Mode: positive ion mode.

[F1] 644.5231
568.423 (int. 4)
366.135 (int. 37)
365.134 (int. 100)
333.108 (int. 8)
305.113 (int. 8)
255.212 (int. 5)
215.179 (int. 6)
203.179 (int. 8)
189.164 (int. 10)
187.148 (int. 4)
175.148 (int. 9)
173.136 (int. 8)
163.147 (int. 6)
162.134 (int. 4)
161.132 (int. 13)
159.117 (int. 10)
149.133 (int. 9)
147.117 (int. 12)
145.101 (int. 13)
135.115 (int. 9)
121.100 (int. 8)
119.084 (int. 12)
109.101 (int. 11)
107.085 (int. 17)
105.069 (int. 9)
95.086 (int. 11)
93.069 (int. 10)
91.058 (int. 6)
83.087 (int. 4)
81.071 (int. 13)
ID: Ion formula probably C40H70NO5+. RT = 854 s

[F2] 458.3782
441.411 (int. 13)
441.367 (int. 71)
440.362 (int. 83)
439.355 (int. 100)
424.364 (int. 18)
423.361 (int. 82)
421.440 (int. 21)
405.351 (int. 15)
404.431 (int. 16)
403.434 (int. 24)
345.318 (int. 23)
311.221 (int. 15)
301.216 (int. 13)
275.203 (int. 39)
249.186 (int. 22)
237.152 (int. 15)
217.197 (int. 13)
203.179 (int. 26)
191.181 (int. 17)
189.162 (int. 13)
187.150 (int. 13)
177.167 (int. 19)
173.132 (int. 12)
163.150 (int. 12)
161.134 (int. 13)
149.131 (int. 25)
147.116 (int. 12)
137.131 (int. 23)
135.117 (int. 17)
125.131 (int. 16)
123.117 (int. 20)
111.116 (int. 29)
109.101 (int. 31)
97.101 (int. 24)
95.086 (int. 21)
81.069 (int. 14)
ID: Low-mass fragments fit 109.101 C8H13+, 97.101 C7H13+, 81.069 C6H9+. No formula scored well. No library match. RT = 859 s

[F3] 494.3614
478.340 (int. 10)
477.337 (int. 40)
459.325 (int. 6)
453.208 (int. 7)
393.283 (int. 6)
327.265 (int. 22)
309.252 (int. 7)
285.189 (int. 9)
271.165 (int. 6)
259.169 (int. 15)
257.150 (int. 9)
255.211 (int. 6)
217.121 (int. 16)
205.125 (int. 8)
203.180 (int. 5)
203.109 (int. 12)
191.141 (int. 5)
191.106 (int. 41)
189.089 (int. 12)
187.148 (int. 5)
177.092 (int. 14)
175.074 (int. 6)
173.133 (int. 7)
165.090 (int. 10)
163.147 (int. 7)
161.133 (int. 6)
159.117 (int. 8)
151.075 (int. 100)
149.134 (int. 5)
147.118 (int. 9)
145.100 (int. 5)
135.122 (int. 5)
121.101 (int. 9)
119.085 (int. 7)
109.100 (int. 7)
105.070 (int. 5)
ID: Low-mass fragments fit 105.070 C8H9+. Tentative formulas, best first: C24H52N3O5S+, score 0.09. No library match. RT = 864 s

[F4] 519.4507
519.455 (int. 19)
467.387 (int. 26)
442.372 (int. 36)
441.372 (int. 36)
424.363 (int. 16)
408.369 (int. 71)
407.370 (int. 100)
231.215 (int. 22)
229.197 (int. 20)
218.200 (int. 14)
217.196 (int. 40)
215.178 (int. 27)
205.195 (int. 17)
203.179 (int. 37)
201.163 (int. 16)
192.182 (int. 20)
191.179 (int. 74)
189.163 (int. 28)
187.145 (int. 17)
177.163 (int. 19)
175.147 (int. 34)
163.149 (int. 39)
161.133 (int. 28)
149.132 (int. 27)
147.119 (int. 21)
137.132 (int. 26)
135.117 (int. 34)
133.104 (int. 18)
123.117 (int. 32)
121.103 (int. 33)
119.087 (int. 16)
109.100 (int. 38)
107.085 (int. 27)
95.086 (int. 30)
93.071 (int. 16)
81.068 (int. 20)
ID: Low-mass fragments fit 137.132 C10H17+, 107.085 C8H11+, 95.086 C7H11+. No formula scored well. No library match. RT = 871 s

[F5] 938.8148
443.388 (int. 10) C30H51O2+
428.398 (int. 11)
427.393 (int. 73) C30H51O+
425.377 (int. 6) C30H49O+
386.350 (int. 15)
385.347 (int. 100) C27H45O+
299.272 (int. 18) C22H35+
287.274 (int. 6) C21H35+
273.258 (int. 9) C20H33+
247.206 (int. 9) C17H27O+
235.205 (int. 9) C16H27O+
233.189 (int. 13) C16H25O+
219.210 (int. 4) C16H27+
217.194 (int. 9) C16H25+
205.195 (int. 23) C15H25+
203.180 (int. 8)
193.161 (int. 5)
191.179 (int. 10) C14H23+
181.159 (int. 5) C12H21O+
179.144 (int. 6)
177.164 (int. 6) C13H21+
167.143 (int. 5) C11H19O+
165.128 (int. 5) C11H17O+
163.149 (int. 10)
151.148 (int. 11) C11H19+
149.133 (int. 14)
147.117 (int. 4)
137.132 (int. 16) C10H17+
135.116 (int. 8)
123.118 (int. 10)
121.101 (int. 8)
111.081 (int. 52) C7H11O+
109.101 (int. 10) C8H13+
97.065 (int. 5) C6H9O+
95.086 (int. 8) C7H11+
85.065 (int. 12) C5H9O+
ID: Ion formula probably C60H108NO6+. RT = 872 s

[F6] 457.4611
441.372 (int. 24)
423.361 (int. 100)
422.446 (int. 16)
421.440 (int. 61) C29H57O+
405.353 (int. 11)
404.433 (int. 12)
403.430 (int. 56) C29H55+
319.339 (int. 4)
305.319 (int. 5)
245.228 (int. 4)
231.210 (int. 4)
219.211 (int. 7) C16H27+
205.196 (int. 10) C15H25+
195.213 (int. 5)
193.195 (int. 5) C14H25+
193.159 (int. 11)
181.195 (int. 6) C13H25+
179.179 (int. 6) C13H23+
167.179 (int. 8) C12H23+
165.164 (int. 9) C12H21+
163.146 (int. 8)
153.164 (int. 13) C11H21+
151.148 (int. 13) C11H19+
139.149 (int. 16) C10H19+
137.133 (int. 15)
125.133 (int. 29) C9H17+
123.118 (int. 19)
112.120 (int. 4)
111.117 (int. 44) C8H15+
109.101 (int. 14) C8H13+
97.102 (int. 58) C7H13+
95.086 (int. 13) C7H11+
85.101 (int. 5) C6H13+
85.065 (int. 5) C5H9O+
83.085 (int. 23) C6H11+
81.070 (int. 7) C6H9+
ID: Likely formula C29H60O3 ([M+H]+, ion C29H61O3+). Likely class: Fatty Acyls. RT = 874 s

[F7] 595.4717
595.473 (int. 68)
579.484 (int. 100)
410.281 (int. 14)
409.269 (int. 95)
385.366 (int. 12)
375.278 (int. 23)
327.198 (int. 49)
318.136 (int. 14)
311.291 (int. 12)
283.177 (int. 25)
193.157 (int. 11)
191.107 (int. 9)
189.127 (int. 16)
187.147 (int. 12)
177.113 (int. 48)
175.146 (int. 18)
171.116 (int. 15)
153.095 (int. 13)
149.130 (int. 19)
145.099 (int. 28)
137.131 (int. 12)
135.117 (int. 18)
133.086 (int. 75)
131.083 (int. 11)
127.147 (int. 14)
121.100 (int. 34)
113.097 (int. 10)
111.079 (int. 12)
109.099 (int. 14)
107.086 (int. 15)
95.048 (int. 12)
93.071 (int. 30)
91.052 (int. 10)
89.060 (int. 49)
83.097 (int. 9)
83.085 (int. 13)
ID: Ion formula probably C39H63O4+. RT = 875 s

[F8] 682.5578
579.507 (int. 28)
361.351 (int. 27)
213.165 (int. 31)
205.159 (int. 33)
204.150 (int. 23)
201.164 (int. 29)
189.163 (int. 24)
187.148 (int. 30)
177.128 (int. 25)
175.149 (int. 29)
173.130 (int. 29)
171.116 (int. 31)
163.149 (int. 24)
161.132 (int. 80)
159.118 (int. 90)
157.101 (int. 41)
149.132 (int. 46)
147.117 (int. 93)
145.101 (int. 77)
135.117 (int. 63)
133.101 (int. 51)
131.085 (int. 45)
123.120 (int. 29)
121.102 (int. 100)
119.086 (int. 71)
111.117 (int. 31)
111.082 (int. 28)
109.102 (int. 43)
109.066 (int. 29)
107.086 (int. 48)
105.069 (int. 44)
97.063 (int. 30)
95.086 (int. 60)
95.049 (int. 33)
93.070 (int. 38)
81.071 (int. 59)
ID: Low-mass fragments fit 171.116 C13H15+, 157.101 C12H13+, 145.101 C11H13+, 131.085 C10H11+, 119.086 C9H11+, 111.117 C8H15+, 109.102 C8H13+, 107.086 C8H11+, 95.086 C7H11+, 93.070 C7H9+. No formula scored well. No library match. RT = 876 s

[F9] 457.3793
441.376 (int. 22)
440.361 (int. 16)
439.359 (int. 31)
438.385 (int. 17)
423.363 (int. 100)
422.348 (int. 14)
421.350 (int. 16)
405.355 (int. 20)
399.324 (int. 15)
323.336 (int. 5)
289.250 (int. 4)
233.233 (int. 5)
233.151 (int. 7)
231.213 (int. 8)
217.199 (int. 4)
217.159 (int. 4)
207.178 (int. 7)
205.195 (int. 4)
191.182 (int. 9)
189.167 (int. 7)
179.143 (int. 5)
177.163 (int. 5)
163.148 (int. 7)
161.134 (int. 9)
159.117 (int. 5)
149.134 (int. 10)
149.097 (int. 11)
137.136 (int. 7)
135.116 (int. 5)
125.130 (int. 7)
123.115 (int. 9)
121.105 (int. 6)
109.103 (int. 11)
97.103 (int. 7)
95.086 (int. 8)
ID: No formula scored well. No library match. RT = 891 s

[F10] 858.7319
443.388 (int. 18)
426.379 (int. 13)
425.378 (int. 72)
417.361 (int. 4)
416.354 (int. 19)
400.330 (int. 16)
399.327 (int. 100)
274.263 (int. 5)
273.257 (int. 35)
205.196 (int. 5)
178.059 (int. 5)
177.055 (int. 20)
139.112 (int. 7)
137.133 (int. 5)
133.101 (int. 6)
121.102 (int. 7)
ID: Low-mass fragments fit 139.112 C9H15O+, 137.133 C10H17+. No formula scored well. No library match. RT = 892 s

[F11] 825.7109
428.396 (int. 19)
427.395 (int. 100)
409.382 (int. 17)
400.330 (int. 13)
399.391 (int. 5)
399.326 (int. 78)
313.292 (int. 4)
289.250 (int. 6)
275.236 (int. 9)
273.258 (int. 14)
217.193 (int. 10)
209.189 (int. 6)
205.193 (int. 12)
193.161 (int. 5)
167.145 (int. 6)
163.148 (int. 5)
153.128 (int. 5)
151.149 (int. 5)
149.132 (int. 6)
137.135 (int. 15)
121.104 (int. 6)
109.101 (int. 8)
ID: Low-mass fragments fit 109.101 C8H13+. No formula scored well. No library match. RT = 894 s

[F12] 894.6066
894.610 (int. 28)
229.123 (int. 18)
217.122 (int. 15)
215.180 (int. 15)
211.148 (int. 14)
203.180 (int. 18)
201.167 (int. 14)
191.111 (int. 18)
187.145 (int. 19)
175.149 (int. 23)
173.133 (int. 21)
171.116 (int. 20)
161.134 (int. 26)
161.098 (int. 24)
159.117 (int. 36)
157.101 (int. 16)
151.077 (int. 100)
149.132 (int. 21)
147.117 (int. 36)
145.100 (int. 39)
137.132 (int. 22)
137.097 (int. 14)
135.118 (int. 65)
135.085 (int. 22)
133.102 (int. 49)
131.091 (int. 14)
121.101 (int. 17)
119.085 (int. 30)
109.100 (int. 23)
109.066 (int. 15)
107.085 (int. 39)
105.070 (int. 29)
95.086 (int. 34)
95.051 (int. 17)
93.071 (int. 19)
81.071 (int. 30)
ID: Low-mass fragments fit 173.133 C13H17+, 171.116 C13H15+, 157.101 C12H13+, 145.100 C11H13+, 137.132 C10H17+, 137.097 C9H13O+, 119.085 C9H11+, 107.085 C8H11+, 105.070 C8H9+, 95.086 C7H11+. No formula scored well. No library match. RT = 901 s

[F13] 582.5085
479.465 (int. 13)
317.318 (int. 10)
227.179 (int. 16) C17H23+
213.163 (int. 15) C16H21+
205.159 (int. 36) C14H21O+
204.153 (int. 17)
203.180 (int. 11)
201.166 (int. 16)
187.150 (int. 20)
175.145 (int. 19)
173.134 (int. 16)
171.114 (int. 20)
163.148 (int. 32)
161.133 (int. 60)
159.118 (int. 37)
157.102 (int. 21) C12H13+
149.134 (int. 36)
147.117 (int. 100)
145.101 (int. 36) C11H13+
137.137 (int. 9)
135.117 (int. 32)
133.102 (int. 18)
123.117 (int. 14)
121.101 (int. 55)
119.086 (int. 35) C9H11+
111.118 (int. 9) C8H15+
109.103 (int. 32)
107.086 (int. 40) C8H11+
105.070 (int. 30) C8H9+
101.060 (int. 15) C5H9O2+
97.101 (int. 13) C7H13+
95.087 (int. 40)
93.071 (int. 31) C7H9+
91.056 (int. 14)
83.086 (int. 15) C6H11+
81.072 (int. 26)
ID: Ion formula probably C35H68NO5+. RT = 905 s

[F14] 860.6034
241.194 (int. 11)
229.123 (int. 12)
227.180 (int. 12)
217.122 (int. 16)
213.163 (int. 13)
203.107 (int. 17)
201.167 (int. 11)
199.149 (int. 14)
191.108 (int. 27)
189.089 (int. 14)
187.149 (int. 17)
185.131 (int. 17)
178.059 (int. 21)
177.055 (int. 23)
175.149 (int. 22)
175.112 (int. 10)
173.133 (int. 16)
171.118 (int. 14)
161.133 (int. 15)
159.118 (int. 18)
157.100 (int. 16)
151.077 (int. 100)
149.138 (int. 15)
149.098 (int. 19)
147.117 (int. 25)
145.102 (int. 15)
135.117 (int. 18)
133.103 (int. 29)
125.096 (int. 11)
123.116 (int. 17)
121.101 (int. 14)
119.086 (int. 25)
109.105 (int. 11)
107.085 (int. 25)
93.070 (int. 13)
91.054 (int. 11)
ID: Low-mass fragments fit 173.133 C13H17+, 157.100 C12H13+, 145.102 C11H13+, 125.096 C8H13O+, 119.086 C9H11+, 107.085 C8H11+, 93.070 C7H9+, 91.054 C7H7+. No formula scored well. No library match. RT = 907 s

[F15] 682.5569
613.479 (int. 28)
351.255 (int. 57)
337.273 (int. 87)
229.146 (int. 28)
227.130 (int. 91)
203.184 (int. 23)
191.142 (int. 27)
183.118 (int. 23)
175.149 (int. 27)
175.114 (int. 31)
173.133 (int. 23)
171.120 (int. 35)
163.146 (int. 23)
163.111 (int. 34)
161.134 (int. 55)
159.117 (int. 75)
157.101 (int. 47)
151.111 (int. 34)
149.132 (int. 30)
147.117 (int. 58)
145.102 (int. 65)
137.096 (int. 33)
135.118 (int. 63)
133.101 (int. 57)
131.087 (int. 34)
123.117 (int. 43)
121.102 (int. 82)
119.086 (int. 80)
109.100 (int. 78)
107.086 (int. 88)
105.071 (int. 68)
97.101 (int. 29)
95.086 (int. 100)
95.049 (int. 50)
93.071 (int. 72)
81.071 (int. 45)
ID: Low-mass fragments fit 173.133 C13H17+, 157.101 C12H13+, 137.096 C9H13O+, 107.086 C8H11+, 97.101 C7H13+, 95.086 C7H11+, 95.049 C6H7O+. No formula scored well. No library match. RT = 907 s

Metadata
Source given for the study: eudicotyledons
Acquired on: Maxis II q-TOF
Preparation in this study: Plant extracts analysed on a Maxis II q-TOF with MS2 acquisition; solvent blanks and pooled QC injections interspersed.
Project: Various plant parts
Keywords: Euphorbia, LC-MS
Repository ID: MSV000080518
